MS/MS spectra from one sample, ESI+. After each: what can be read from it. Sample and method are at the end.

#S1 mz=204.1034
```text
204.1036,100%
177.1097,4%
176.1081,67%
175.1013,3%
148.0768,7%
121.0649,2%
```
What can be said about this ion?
C12H14NO2+; most likely C12H13NO2 as [M+H]+. No structure assigned. Class: Indoles and derivatives. Confidence 0.83. Retention 159 s.
Fragment ions: 148.0768 C9H10NO+; 176.1081 C11H14NO+; 204.1036 C12H14NO2+ precursor
Ranked candidates for C12H13NO2 [M+H]+: 1-ethyl-5-hydroxy-2-methylindole-3-carbaldehyde, CCn1c(C)c(C=O)c2cc(O)ccc21 37%; not listed 63%

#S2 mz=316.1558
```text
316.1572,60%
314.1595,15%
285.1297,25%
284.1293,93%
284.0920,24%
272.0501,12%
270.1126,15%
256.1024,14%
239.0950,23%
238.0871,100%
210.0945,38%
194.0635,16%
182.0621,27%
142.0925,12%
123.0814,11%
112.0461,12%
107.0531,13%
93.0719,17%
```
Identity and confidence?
C18H22NO4+; most likely C18H21NO4 as [M+H]+. No structure assigned. Retention 176 s.

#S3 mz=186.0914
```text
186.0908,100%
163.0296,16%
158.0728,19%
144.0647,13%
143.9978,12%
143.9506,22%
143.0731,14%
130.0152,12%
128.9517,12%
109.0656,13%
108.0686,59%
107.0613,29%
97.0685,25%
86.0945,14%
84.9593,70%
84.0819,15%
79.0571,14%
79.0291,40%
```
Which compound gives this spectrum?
Not annotated. Retention 155 s.

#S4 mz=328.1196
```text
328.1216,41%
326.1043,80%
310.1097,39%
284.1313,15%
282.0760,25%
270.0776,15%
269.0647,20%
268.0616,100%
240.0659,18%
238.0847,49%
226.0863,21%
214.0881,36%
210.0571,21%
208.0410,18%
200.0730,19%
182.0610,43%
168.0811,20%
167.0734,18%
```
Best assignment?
C18H18NO5+; most likely C18H17NO5 as [M+H]+. No structure assigned. Confidence 0.74. Retention 167 s.
Fragment ions: 167.0734 C12H9N+•; 168.0811 C12H10N+; 182.0610 C12H8NO+; 226.0863 C14H12NO2+; 238.0847 C12H14O5+•; 240.0659 C14H10NO3+; 268.0616 C15H10NO4+; 270.0776 C15H12NO4+; 282.0760 C16H12NO4+; 310.1097 C18H16NO4+; 328.1216 C18H18NO5+ precursor

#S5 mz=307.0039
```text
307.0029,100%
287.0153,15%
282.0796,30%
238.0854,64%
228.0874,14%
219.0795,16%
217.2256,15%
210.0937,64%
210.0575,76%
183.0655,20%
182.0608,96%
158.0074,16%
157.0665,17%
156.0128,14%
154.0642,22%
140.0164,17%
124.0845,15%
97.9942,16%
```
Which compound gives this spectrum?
The ion is C10H9ClN4NaO2S+. This ion alone may not settle the call. Much of the strong signal is not assigned to this ion. Retention 180 s.

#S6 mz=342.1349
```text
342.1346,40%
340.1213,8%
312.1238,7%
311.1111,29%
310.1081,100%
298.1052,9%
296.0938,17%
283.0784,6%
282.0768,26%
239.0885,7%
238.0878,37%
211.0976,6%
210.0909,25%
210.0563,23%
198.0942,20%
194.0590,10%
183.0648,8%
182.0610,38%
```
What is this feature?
C19H20NO5+; most likely C19H19NO5 as [M+H]+. No structure assigned. Confidence 0.80. Retention 178 s.
Fragment ions: 182.0610 C12H8NO+; 210.0563 C13H8NO2+; 210.0909 C14H12NO+; 211.0976 C11H15O4+; 238.0878 C15H12NO2+; 282.0768 C16H12NO4+; 296.0938 C17H14NO4+; 310.1081 C18H16NO4+; 312.1238 C18H18NO4+; 342.1346 C19H20NO5+ precursor

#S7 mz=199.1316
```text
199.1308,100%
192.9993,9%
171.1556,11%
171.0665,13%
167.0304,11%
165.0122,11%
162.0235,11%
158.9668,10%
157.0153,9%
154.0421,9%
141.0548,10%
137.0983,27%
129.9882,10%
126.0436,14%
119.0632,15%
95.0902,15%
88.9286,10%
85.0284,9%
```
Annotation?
Not annotated. Retention 192 s.

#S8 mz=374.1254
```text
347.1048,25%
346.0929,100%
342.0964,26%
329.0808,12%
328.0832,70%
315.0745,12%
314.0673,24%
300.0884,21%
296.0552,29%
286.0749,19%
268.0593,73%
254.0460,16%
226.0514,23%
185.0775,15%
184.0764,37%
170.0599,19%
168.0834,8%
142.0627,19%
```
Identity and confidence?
Neutral losses: C2H4 to 346.0929, C2H6O to 328.0832. Retention 205 s.

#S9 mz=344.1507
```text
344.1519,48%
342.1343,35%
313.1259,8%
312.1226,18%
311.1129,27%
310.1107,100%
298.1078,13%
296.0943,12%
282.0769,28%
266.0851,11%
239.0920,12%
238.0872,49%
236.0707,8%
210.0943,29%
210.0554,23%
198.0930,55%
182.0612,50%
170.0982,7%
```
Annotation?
C19H22NO5+; most likely C19H21NO5 as [M+H]+. No structure assigned. Confidence 0.81. Retention 177 s.
Fragment ions: 182.0612 C12H8NO+; 198.0930 C13H12NO+; 210.0554 C13H8NO2+; 238.0872 C15H12NO2+; 282.0769 C16H12NO4+; 298.1078 C17H16NO4+; 312.1226 C18H18NO4+; 344.1519 C19H22NO5+ precursor

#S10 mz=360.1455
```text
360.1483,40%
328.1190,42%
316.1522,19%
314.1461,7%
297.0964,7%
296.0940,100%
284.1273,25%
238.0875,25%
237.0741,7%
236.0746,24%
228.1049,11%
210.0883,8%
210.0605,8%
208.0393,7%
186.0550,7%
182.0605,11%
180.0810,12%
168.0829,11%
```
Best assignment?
C19H22NO6+; most likely C19H21NO6 as [M+H]+. No structure assigned. Confidence 0.84. Retention 171 s.
Fragment ions: 180.0810 C13H10N+; 182.0605 C12H8NO+; 186.0550 C11H8NO2+; 238.0875 C15H12NO2+; 284.1273 C17H18NO3+; 296.0940 C17H14NO4+; 328.1190 C18H18NO5+; 360.1483 C19H22NO6+ precursor
Ranked candidates for C19H21NO6 [M+H]+: COC(=O)C1=C(C)NC(C)=C(C(=O)OC)C1c1ccc(C(=O)OC)cc1 38%; COCCCN1C(=O)C(=Cc2ccc3c(c2)OCO3)C(C(=O)OC)=C1C 5%; not listed 57%

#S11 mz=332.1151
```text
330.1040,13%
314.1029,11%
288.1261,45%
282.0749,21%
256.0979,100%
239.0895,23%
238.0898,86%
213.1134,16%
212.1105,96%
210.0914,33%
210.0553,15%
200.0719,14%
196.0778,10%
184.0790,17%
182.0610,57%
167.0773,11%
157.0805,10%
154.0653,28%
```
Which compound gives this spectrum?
Neutral losses: CO2 to 288.1261, C5H8O4 to 200.0719. Ranked ion formulas (unconfirmed): C12H23NNaO6S+ 0.22. Retention 160 s.

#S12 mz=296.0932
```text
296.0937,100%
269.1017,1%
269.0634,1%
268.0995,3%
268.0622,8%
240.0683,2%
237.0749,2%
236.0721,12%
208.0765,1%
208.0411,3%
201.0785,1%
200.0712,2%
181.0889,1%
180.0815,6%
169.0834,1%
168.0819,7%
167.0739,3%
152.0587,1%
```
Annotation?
Tentative composition C17H14NO4+. Confidence 0.70. Retention 164 s.
Fragment ions: 167.0739 C12H9N+•; 168.0819 C12H10N+; 180.0815 C13H10N+; 200.0712 C12H10NO2+; 208.0765 C14H10NO+; 236.0721 C15H10NO2+; 268.0622 C15H10NO4+; 296.0937 C17H14NO4+ precursor

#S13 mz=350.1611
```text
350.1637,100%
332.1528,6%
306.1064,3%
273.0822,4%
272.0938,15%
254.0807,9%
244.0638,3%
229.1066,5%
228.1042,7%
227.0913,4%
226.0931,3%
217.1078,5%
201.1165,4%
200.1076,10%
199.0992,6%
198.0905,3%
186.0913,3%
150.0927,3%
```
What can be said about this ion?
Unassigned. Retention 188 s.

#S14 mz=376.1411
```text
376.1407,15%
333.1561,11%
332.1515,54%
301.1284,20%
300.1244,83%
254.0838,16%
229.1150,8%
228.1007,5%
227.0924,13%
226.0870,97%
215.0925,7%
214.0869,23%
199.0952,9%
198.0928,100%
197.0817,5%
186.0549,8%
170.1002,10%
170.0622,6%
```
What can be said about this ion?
C19H22NO7+; most likely C19H21NO7 as [M+H]+. No structure assigned. Confidence 0.88. Retention 171 s.
Fragment ions: 186.0549 C11H8NO2+; 197.0817 C10H13O4+; 198.0928 C13H12NO+; 214.0869 C13H12NO2+; 226.0870 C14H12NO2+; 300.1244 C17H18NO4+; 332.1515 C18H22NO5+; 376.1407 C19H22NO7+ precursor

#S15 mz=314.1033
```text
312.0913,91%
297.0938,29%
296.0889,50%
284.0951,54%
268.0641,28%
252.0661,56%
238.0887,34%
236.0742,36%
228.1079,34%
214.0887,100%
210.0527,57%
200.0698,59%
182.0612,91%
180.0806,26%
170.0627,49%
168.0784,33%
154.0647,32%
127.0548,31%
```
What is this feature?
Neutral losses: C5H8O4 to 182.0612. Retention 162 s.

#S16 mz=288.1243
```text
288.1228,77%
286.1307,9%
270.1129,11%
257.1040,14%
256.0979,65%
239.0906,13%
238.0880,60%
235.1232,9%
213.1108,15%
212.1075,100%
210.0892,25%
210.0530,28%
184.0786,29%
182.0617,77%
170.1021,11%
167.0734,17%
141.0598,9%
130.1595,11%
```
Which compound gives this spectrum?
C16H18NO4+; most likely C16H17NO4 as [M+H]+. No structure assigned. Confidence 0.86. Retention 162 s.
Fragment ions: 167.0734 C12H9N+•; 210.0892 C11H14O4+•; 212.1075 C14H14NO+; 238.0880 C15H12NO2+; 256.0979 C15H14NO3+; 270.1129 C16H16NO3+; 288.1228 C16H18NO4+ precursor

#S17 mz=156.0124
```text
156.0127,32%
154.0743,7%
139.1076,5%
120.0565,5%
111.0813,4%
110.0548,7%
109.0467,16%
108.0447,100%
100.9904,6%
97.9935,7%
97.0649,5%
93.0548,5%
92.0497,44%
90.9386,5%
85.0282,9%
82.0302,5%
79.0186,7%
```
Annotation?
[M+H-H2O]+ of C6H7NO3S; best candidate, uncertain: Sulfanilic acid, Nc1ccc(S(=O)(=O)O)cc1. The call may need more than this one scan. Confidence 0.52. Retention 180 s.
Fragment ions: 79.0186 C5H3O+; 85.0282 C4H5O2+; 92.0497 C6H6N+; 108.0447 C6H6NO+; 156.0127 C6H6NO2S+ precursor
Ranked candidates for C6H7NO3S [M+H-H2O]+: Sulfanilic acid, Nc1ccc(S(=O)(=O)O)cc1 52%; not listed 48%

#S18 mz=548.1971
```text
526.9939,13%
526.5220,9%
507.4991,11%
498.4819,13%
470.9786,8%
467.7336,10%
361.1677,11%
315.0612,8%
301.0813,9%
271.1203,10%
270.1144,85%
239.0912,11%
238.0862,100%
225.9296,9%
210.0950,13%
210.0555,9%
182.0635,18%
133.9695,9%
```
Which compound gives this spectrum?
Ranked ion formulas (unconfirmed): C27H34NO9S+ 0.44. Retention 177 s.

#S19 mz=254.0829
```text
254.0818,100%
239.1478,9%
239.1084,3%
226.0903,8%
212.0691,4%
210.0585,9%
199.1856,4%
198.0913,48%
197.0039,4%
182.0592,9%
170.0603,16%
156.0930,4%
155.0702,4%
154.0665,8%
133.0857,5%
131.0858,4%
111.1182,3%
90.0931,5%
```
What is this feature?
Tentative composition C15H12NO3+. Confidence 0.59. Retention 159 s.
Fragment ions: 154.0665 C11H8N+; 170.0603 C11H8NO+; 198.0913 C13H12NO+; 254.0818 C15H12NO3+ precursor

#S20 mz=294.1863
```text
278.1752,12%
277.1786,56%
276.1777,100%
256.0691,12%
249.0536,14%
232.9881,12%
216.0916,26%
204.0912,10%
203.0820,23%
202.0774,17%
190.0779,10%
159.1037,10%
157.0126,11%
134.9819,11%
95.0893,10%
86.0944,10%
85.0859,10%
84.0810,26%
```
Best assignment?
Tentative composition C20H24NO+. Much of the strong signal is not assigned to this ion. Retention 196 s.

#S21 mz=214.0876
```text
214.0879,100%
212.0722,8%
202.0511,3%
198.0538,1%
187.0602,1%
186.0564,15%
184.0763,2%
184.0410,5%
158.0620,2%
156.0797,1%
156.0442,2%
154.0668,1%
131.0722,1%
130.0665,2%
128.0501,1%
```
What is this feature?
Tentative composition C13H12NO2+. The call may need more than this one scan. Retention 158 s.

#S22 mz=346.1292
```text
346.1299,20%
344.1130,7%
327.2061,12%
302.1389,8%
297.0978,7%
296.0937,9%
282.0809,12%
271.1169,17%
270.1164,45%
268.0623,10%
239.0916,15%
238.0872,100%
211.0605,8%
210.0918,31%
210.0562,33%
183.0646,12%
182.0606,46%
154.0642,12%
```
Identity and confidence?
C18H20NO6+; most likely C18H19NO6 as [M+H]+. No structure assigned. Confidence 0.89. Retention 165 s.
Fragment ions: 182.0606 C12H8NO+; 210.0562 C13H8NO2+; 210.0918 C14H12NO+; 238.0872 C15H12NO2+; 268.0623 C15H10NO4+; 296.0937 C17H14NO4+; 302.1389 C17H20NO4+; 346.1299 C18H20NO6+ precursor

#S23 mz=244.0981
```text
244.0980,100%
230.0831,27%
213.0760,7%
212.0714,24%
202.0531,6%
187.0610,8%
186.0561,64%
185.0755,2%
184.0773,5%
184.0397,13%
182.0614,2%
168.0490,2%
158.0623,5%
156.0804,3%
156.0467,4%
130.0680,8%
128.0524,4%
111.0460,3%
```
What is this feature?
Neutral losses: CH4O to 212.0714. Ranked ion formulas (unconfirmed): C14H14NO3+ 0.83. Top candidate: [M+H]+ of C14H13NO3. If C14H14NO3+: peaks explained: 230.0831 C13H12NO3+, 212.0714 C13H10NO2+, 186.0561 C11H8NO2+, 184.0397 C11H6NO2+. Retention 166 s.

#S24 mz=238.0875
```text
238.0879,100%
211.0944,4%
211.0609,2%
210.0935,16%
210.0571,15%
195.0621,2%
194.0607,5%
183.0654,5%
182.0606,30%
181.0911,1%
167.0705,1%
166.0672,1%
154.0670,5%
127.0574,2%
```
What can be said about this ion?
Neutral losses: CO to 210.0935, C2H4 to 210.0571. Ranked ion formulas (unconfirmed): C12H13FNO3+ 0.36. Retention 160 s.

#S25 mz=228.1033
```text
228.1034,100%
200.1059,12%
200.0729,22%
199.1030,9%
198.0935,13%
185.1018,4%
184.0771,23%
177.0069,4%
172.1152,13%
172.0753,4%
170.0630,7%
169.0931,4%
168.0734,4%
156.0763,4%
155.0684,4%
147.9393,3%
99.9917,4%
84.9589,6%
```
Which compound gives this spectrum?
Neutral losses: C2H4 to 200.0729, CH2O to 198.0935. Retention 168 s.

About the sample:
Acquired on: maXis
Run type: pooled QC
Data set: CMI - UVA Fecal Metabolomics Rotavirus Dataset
